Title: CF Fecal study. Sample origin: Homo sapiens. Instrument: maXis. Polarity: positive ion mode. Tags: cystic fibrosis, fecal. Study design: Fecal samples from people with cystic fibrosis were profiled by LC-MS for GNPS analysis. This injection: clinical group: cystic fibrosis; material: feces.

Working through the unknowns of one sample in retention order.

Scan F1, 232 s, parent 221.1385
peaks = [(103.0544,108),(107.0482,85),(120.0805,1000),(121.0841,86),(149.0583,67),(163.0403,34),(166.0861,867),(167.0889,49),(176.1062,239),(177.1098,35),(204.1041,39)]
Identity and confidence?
Small ions: 120.0805 C8H10N+. Often a marker: 120.0805 (phenylalanine immonium); isomers are possible.

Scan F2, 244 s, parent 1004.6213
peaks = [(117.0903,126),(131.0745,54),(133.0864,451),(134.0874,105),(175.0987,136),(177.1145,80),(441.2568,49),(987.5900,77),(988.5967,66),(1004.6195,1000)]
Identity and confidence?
Ion formula probably C44H94NO23+. Estimated probability 0.81.
Assigned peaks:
1004.6195 = C44H94NO23+ (precursor)
987.5900 = C44H91O23+ (loss of NH3)
441.2568 = C34H33+
177.1145 = C11H15NO+•
175.0987 = C11H13NO+•
133.0864 = C6H13O3+
117.0903 = C6H13O2+

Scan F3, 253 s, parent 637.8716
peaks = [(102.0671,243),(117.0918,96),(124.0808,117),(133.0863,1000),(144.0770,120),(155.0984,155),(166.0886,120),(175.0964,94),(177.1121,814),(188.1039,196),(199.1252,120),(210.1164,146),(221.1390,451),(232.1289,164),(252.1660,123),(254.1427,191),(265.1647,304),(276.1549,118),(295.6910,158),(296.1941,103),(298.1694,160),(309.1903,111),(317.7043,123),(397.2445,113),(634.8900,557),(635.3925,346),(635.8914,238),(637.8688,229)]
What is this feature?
Small ions: 133.0863 C6H13O3+, 117.0918 C6H13O2+. Often a marker: 133.0863 (polyethylene glycol unit); isomers are possible.
